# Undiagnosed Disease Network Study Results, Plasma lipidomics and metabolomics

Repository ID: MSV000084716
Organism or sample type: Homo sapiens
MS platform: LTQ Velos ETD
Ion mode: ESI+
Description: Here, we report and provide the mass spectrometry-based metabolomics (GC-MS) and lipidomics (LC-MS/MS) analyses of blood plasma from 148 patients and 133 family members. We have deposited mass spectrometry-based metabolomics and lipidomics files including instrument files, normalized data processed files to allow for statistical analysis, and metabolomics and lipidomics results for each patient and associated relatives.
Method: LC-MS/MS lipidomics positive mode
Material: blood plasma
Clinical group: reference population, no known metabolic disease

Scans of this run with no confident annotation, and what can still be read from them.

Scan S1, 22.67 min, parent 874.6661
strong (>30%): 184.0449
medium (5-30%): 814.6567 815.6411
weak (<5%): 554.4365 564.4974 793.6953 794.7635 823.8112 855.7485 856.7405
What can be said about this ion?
Ion formula probably C52H93NO7P+. A better scan would help confirm this.

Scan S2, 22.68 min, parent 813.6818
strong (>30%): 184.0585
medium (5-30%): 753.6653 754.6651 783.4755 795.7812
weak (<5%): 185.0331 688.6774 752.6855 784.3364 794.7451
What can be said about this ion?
Ion formula probably C47H94N2O6P+. A better scan would help confirm this. Much of the strong signal is not assigned to this ion.

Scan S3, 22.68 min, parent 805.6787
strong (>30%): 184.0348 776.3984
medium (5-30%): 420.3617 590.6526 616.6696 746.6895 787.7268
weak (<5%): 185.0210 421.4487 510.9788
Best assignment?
Ion formula probably C45H94N2O7P+. A better scan would help confirm this. Much of the strong signal is not assigned to this ion.

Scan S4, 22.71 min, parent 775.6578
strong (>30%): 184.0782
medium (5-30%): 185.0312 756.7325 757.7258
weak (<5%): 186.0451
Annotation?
Ion formula probably C44H90N2O6P+. The selected precursor is its M+2 isotope peak.

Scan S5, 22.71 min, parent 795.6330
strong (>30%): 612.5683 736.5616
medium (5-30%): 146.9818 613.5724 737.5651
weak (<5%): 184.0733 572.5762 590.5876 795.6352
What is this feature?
C44H89N2NaO6P+; most likely C44H89N2O6P as [M+Na]+. No structure assigned.
Assigned peaks: 795.6352 = C44H89N2NaO6P+ precursor; 736.5616 = C41H80NNaO6P+; 146.9818 = C2H5NaO4P+

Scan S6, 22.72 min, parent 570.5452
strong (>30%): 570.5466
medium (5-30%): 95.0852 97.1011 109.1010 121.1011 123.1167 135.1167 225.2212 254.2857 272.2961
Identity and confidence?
Ion formula probably C35H72NO4+. A better scan would help confirm this.
Assigned peaks: 570.5466 = C35H72NO4+ precursor; 225.2212 = C15H29O+; 135.1167 = C10H15+; 123.1167 = C9H15+; 121.1011 = C9H13+; 109.1010 = C8H13+; 97.1011 = C7H13+; 95.0852 = C7H11+

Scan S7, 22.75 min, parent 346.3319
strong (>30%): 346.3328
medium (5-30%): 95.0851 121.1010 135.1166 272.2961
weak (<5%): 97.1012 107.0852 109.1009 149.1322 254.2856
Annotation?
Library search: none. Ranked ion formulas (unconfirmed): C20H44NO3+ 0.17. Low-mass fragments fit 135.1166 C10H15+, 121.1010 C9H13+, 109.1009 C8H13+, 107.0852 C8H11+, 97.1012 C7H13+, 95.0851 C7H11+.

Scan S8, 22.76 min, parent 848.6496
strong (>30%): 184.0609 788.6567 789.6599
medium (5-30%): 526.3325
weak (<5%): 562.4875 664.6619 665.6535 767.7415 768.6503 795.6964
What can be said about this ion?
C50H91NO7P+; most likely C50H90NO7P as [M+H]+. No structure assigned. A better scan would help confirm this.
Assigned peaks: 184.0609 = C8H10NO4+

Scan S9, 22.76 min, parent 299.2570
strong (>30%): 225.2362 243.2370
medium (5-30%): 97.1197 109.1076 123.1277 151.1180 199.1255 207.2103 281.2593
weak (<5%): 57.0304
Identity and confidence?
Ion formula probably C18H35O3+. A better scan would help confirm this. Much of the strong signal is not assigned to this ion.

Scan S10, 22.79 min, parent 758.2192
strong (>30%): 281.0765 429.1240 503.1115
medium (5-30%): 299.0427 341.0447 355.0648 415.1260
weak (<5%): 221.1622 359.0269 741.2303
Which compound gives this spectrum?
Reads as siloxane background ion. A better scan would help confirm this.

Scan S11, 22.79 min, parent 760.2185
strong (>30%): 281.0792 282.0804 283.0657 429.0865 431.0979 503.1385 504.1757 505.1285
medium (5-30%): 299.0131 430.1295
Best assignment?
Reads as siloxane background ion. A better scan would help confirm this.

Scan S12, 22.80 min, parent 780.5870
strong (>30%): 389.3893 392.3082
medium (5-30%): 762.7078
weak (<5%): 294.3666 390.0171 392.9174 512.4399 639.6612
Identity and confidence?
Ion formula probably C45H83NO7P+.

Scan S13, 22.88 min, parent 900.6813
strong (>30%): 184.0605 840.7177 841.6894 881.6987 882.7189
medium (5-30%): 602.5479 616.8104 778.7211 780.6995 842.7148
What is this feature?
Ion formula probably C54H95NO7P+. A better scan would help confirm this.

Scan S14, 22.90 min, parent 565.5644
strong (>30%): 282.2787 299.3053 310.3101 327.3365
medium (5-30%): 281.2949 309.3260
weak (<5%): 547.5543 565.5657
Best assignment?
[M+H]+ of C36H72N2O2; probably N-[2-(hexadecanoylamino)ethyl]octadecanamide, CCCCCCCCCCCCCCCCCC(=O)NCCNC(=O)CCCCCCCCCCCCCCC or a near isomer.
Structure candidates for C36H72N2O2 [M+H]+, most likely first: 73% N-[2-(hexadecanoylamino)ethyl]octadecanamide, CCCCCCCCCCCCCCCCCC(=O)NCCNC(=O)CCCCCCCCCCCCCCC; 27% other
Assigned peaks: 565.5657 = C36H73N2O2+ precursor; 327.3365 = C20H43N2O+; 310.3101 = C20H40NO+; 309.3260 = C20H41N2+; 299.3053 = C18H39N2O+; 282.2787 = C18H36NO+; 281.2949 = C18H37N2+

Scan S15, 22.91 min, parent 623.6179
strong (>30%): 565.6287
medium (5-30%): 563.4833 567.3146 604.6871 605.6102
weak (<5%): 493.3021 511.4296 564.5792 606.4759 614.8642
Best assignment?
Reads as inorganic or metal-containing ion. A better scan would help confirm this.

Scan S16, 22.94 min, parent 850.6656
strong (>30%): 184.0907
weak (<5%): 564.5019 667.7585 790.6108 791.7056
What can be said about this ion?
Ion formula probably C50H93NO7P+. A better scan would help confirm this. Much of the strong signal is not assigned to this ion.

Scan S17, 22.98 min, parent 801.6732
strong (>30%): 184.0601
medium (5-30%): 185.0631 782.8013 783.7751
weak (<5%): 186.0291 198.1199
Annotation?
Ion formula probably C46H92N2O6P+. The selected precursor is its M+2 isotope peak.

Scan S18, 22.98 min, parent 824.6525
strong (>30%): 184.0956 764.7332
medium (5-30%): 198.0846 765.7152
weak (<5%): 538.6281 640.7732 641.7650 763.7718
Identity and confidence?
C48H91NO7P+; most likely C48H90NO7P as [M+H]+. No structure assigned. A better scan would help confirm this.
Assigned peaks: 184.0956 = C9H14NO3+

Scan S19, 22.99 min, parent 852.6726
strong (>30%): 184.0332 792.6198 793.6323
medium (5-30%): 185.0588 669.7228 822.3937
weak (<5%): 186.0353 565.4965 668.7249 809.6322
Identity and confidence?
Ion formula probably C50H93NO7P+. The selected precursor is its M+2 isotope peak.

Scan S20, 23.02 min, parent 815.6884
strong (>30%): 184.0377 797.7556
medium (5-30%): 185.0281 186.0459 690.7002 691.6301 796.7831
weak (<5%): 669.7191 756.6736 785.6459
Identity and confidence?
Ion formula probably C47H94N2O6P+. The selected precursor is its M+2 isotope peak.

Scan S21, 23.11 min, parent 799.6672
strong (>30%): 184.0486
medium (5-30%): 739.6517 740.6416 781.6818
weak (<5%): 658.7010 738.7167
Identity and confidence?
Likely the lipid SM 41:2;O2 (C46H91N2O6P, [M+H]+). A better scan would help confirm this.

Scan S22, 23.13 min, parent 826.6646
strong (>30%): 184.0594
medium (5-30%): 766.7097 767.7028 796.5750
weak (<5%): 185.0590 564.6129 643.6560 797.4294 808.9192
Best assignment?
A weak lead: PC O-40:3, C48H92NO7P, [M+H]+. A better scan would help confirm this.
Assigned peaks: 184.0594 = C8H10NO4+

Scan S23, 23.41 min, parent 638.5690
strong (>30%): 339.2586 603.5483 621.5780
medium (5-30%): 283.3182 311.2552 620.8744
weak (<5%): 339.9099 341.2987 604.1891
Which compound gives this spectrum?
Composition C39H76NO5+; not identified further. A better scan would help confirm this. Much of the strong signal is not assigned to this ion.

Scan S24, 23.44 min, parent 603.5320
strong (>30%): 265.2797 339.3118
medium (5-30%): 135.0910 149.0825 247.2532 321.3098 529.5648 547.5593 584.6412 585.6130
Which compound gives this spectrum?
Composition C39H71O4+; not identified further. A better scan would help confirm this.

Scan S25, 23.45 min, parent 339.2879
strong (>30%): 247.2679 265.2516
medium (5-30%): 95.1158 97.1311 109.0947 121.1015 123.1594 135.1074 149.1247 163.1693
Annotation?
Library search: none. No confident formula. Low-mass fragments fit 121.1015 C9H13+.

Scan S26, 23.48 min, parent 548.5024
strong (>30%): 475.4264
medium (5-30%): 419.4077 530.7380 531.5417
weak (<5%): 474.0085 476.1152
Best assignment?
Composition C35H66NO3+; not identified further. A better scan would help confirm this. Much of the strong signal is not assigned to this ion.

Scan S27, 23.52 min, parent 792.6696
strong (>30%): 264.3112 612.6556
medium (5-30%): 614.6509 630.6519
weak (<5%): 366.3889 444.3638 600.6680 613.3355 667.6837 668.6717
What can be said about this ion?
Likely the lipid HexCer 42:2;O2 (C48H91NO8, [M+H-H2O]+). A better scan would help confirm this.
Assigned peaks: 630.6519 = C43H84NO+

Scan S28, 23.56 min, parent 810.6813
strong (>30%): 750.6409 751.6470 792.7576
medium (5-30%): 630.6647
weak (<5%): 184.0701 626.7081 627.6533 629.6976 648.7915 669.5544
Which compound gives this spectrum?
Ion formula probably C48H92NO8+. A better scan would help confirm this.

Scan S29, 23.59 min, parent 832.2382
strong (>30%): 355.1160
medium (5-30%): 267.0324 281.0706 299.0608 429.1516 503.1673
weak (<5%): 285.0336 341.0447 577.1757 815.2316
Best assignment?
Reads as siloxane background ion. A better scan would help confirm this.

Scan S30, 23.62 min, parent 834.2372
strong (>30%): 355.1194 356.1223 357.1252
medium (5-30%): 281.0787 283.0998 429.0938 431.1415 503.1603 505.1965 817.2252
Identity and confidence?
Reads as siloxane background ion. A better scan would help confirm this.

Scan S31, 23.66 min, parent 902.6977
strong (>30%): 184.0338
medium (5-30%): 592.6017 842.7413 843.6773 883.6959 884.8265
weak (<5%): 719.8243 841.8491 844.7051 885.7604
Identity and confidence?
Ion formula probably C54H97NO7P+. A better scan would help confirm this. Much of the strong signal is not assigned to this ion.

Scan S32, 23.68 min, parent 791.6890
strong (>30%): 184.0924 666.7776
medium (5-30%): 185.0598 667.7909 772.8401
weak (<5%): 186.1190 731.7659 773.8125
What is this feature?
Ion formula probably C45H94N2O6P+. The selected precursor is its M+2 isotope peak.

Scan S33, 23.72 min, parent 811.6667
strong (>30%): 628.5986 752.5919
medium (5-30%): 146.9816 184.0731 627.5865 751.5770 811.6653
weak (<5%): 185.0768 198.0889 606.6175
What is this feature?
Likely the lipid SM 40:0;O2 (C45H93N2O6P, [M+Na]+).
Assigned peaks: 811.6653 = C45H93N2NaO6P+ precursor; 752.5919 = C42H84NNaO6P+; 146.9816 = C2H5NaO4P+

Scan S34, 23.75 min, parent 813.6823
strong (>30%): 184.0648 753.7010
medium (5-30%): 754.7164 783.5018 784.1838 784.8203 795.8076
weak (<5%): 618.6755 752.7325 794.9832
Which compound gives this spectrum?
Lipid SM 42:2;O2 (C47H93N2O6P, [M+H]+); chains and positions are not fixed. A better scan would help confirm this.
